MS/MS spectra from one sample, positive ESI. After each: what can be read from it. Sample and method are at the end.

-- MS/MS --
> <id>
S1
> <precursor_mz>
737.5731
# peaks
145.0986 7
199.1476 9 C15H19+
227.1405 10
245.1539 32 C16H21O2+
283.2078 7
289.2168 6
301.2122 8
305.2491 18
319.2451 15
337.2560 29 C17H37O6+
355.2631 45 C24H35O2+
356.2670 10
397.3102 100 C27H41O2+
398.3130 32
Assignment: Tentative composition C47H77O6+. Elutes at 7.0 min.

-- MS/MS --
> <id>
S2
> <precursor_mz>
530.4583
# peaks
147.1159 41 C11H15+
157.0978 36
163.1444 50
171.1162 36 C13H15+
187.1492 38
189.1624 34 C14H21+
199.1486 41
203.1779 70 C15H23+
217.1154 34
244.2278 43
259.2418 40 C19H31+
269.2265 60 C20H29+
270.2279 38
287.2362 100 C20H31O+
Assignment: Tentative composition C34H60NO3+. A better scan would help confirm this. Elutes at 7.0 min.

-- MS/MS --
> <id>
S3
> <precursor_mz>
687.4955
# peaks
327.2296 3
341.2069 6 C20H30NaO3+
383.2549 62 C23H36NaO3+
384.2601 16
645.4456 3 C40H62NaO5+ loss of C3H6
687.4965 100 precursor
Assignment: Tentative composition C43H68NaO5+. Elutes at 7.4 min.

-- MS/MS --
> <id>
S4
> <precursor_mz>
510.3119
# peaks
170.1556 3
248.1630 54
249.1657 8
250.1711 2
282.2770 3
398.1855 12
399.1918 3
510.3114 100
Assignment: Ranked ion formulas (unconfirmed): C33H40N3O2+ 0.36. Elutes at 7.4 min.

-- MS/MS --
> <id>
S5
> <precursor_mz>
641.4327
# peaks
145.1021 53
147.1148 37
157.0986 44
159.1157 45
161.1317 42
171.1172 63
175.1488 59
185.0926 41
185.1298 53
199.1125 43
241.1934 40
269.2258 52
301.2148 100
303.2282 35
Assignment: Unknown. Elutes at 7.1 min.

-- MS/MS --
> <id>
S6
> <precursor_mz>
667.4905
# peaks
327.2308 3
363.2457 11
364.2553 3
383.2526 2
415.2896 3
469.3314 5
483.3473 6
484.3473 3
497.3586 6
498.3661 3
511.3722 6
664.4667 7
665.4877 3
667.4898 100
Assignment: Tentative composition C40H68NaO6+. Elutes at 7.3 min.

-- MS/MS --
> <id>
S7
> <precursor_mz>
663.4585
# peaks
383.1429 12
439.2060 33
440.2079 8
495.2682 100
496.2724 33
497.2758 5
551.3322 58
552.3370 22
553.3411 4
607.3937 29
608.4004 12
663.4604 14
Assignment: Mass differences fit C4H8 to 607.3937. Ranked ion formulas (unconfirmed): C37H63N2O8+ 0.29. Elutes at 7.7 min.

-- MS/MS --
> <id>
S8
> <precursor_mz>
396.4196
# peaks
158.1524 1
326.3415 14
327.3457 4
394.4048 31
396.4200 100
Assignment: Ion C26H54NO+, likely [M+H]+ of C26H53NO; structure open. Elutes at 7.1 min.

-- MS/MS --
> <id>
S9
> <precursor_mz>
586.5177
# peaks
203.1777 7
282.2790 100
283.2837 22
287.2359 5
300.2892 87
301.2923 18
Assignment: Ranked ion formulas (unconfirmed): C38H68NO3+ 0.54. Top candidate: [M+H]+ of C38H67NO3. Under C38H68NO3+: fragment formulas: 300.2892 C18H38NO2+, 287.2359 C20H31O+, 282.2790 C18H36NO+, 203.1777 C15H23+. Elutes at 7.2 min.

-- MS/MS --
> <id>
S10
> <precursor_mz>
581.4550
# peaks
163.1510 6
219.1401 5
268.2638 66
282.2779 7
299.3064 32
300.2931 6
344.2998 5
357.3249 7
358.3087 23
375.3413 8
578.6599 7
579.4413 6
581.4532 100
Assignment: Ion formula C36H62NaO4+; adduct and structure open. Another ion of the same compound would help confirm this. Elutes at 7.1 min.

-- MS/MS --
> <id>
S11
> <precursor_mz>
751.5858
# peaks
159.1143 7
187.1446 7
213.1620 12 C16H21+
228.1913 7
241.1938 12 C18H25+
267.1926 9
305.2530 17
319.2443 10
337.2516 16 C24H33O+
338.2548 9
411.3252 100 C28H43O2+
412.3306 30
683.4698 7
749.5294 56
Assignment: Tentative composition C48H79O6+. Elutes at 7.2 min.

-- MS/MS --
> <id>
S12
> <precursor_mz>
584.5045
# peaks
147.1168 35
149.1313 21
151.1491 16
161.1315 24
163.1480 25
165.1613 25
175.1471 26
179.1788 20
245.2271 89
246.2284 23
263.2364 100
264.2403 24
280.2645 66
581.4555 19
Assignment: Tentative composition C38H66NO3+. A better scan would help confirm this. Elutes at 7.0 min.

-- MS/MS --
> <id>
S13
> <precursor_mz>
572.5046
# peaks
145.1027 8
149.1327 6
165.0882 5
183.1179 5
213.1659 5
268.2634 94 C17H34NO+
269.2675 22
286.2738 100 C17H36NO2+
287.2351 8 C20H31O+
287.2767 11
288.2374 4
288.2832 4
Assignment: Likely the lipid Cer 37:4;O3 (C37H67NO4, [M+H-H2O]+). Elutes at 7.0 min.

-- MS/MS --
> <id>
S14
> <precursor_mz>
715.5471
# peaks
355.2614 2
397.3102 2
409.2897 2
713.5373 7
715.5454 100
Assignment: Tentative composition C46H76NaO2S+. Elutes at 7.5 min.

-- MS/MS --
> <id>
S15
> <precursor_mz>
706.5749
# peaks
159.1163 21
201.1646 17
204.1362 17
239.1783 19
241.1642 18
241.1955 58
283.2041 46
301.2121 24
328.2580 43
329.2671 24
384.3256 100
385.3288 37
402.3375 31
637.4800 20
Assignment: Unknown. Elutes at 7.2 min.

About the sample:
Mass spectrometer: maXis
Run type: standard
Material: synthetic acyl ester mixture with fatty acid C20:4
Method: LC-MS/MS, maXis Q-ToF, positive mode
Project: Synthetic mixtures of acyl esters
